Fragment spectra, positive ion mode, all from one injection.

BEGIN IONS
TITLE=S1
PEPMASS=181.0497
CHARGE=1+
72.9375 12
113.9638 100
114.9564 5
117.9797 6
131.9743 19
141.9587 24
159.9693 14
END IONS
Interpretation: Tentative composition C9H9O4+. This spectrum alone may not be enough to confirm it. Some main peaks are unassigned, so the spectrum may be mixed. RT = 16 s

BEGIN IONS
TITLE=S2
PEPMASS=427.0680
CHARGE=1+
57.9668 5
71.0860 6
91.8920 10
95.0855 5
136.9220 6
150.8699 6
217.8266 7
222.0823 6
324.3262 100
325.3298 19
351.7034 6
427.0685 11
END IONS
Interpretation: By mass alone: 95.0855 C7H11+, 71.0860 C5H11+. RT = 335 s

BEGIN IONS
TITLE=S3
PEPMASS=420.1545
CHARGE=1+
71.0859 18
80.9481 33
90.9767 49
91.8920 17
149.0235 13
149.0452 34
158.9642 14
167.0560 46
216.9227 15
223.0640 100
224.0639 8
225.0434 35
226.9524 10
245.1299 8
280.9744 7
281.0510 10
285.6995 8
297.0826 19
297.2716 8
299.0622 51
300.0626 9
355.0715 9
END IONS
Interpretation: Likely siloxane background ion. Confidence 0.95. RT = 336 s

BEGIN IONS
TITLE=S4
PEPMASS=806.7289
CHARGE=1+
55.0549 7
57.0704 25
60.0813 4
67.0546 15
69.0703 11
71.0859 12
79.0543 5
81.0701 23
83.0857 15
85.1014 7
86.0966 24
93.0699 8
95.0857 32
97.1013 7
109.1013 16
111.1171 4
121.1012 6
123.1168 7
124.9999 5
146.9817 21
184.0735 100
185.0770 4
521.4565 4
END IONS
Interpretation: By mass alone: 123.1168 C9H15+, 121.1012 C9H13+, 109.1013 C8H13+, 97.1013 C7H13+, 95.0857 C7H11+, 93.0699 C7H9+, 86.0966 C5H12N+, 85.1014 C6H13+, 83.0857 C6H11+, 81.0701 C6H9+, 79.0543 C6H7+, 71.0859 C5H11+, 69.0703 C5H9+, 67.0546 C5H7+, 57.0704 C4H9+. RT = 428 s

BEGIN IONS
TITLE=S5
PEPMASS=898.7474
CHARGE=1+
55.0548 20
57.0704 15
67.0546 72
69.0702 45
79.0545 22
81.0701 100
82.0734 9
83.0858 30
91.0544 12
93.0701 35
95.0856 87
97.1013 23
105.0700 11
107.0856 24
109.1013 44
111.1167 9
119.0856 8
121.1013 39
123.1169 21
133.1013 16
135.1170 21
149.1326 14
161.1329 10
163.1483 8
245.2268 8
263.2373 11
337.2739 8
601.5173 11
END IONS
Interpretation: By mass alone: 163.1483 C12H19+, 161.1329 C12H17+, 149.1326 C11H17+, 135.1170 C10H15+, 133.1013 C10H13+, 123.1169 C9H15+, 121.1013 C9H13+, 119.0856 C9H11+, 111.1167 C8H15+, 109.1013 C8H13+, 107.0856 C8H11+, 105.0700 C8H9+, 97.1013 C7H13+, 95.0856 C7H11+, 93.0701 C7H9+, 91.0544 C7H7+, 83.0858 C6H11+, 81.0701 C6H9+, 79.0545 C6H7+, 69.0702 C5H9+, 67.0546 C5H7+, 57.0704 C4H9+, 55.0548 C4H7+. RT = 477 s

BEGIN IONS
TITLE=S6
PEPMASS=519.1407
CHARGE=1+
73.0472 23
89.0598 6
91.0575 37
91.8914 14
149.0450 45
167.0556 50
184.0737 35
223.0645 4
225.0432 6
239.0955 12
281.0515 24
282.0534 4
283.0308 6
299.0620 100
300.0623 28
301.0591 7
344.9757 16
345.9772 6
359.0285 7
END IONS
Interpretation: By mass alone: 149.0450 C5H9O5+, 89.0598 C4H9O2+. RT = 488 s

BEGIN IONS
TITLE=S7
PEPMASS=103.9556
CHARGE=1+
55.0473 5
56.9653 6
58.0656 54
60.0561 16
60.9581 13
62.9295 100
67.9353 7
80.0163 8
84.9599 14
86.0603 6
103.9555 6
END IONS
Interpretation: Not annotated. RT = 501 s

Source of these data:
Mass spectrometer: Q Exactive
Run type: blank
Method: solvent blank
